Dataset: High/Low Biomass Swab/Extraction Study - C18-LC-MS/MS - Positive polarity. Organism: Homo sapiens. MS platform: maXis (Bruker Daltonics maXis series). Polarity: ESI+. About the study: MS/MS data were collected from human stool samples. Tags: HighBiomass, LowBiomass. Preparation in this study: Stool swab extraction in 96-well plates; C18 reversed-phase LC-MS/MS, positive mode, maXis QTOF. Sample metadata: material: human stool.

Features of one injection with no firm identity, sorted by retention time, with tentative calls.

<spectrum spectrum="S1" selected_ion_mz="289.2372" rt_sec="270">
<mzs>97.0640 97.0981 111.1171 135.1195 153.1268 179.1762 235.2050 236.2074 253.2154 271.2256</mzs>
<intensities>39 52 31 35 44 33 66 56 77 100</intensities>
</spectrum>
Ion formula probably C16H33O4+. Some main peaks are unassigned, so the spectrum may be mixed.

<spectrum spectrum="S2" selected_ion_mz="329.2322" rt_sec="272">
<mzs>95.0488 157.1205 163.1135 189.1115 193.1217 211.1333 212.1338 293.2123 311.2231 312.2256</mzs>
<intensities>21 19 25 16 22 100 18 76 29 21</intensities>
<assignment>"C6H7O+" "" "" "C9H17O4+" "" "C12H19O3+" "" "C18H29O3+ loss of 2 H2O" "C18H31O4+ loss of H2O" ""</assignment>
</spectrum>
C18H33O5+; most likely C18H32O5 as [M+H]+. No structure assigned.

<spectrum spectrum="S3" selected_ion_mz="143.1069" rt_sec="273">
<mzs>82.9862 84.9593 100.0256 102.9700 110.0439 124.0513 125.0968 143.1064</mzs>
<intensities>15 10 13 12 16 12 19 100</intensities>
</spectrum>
Composition C8H15O2+; not identified further.

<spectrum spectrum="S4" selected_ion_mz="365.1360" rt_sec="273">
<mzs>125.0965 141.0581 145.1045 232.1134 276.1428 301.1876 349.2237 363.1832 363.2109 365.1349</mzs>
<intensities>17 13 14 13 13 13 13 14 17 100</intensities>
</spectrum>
Ion formula probably C20H22NaO5+. This ion alone may not settle the call. Some main peaks are unassigned, so the spectrum may be mixed.

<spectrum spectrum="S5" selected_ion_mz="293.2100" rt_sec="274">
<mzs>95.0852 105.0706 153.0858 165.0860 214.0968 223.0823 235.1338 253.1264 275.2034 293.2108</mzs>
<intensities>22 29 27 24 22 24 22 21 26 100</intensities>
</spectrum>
Ion formula probably C18H29O3+. This scan alone may not settle the call. Some main peaks are unassigned, so the spectrum may be mixed.

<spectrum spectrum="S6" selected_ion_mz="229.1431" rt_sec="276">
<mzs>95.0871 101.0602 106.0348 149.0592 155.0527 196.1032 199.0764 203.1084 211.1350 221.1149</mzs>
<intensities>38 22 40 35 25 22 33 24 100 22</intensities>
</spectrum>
Ion formula probably C12H21O4+. Some main peaks are unassigned, so the spectrum may be mixed.

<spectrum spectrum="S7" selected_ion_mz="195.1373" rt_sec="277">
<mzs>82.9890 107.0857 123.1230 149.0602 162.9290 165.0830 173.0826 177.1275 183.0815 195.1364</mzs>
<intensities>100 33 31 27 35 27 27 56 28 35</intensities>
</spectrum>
Composition C12H19O2+; not identified further. This scan alone may not settle the call. Some main peaks are unassigned, so the spectrum may be mixed.

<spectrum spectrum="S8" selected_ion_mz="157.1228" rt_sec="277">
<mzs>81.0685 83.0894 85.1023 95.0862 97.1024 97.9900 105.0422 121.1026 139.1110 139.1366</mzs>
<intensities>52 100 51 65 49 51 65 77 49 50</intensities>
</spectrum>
Composition C9H17O2+; not identified further.
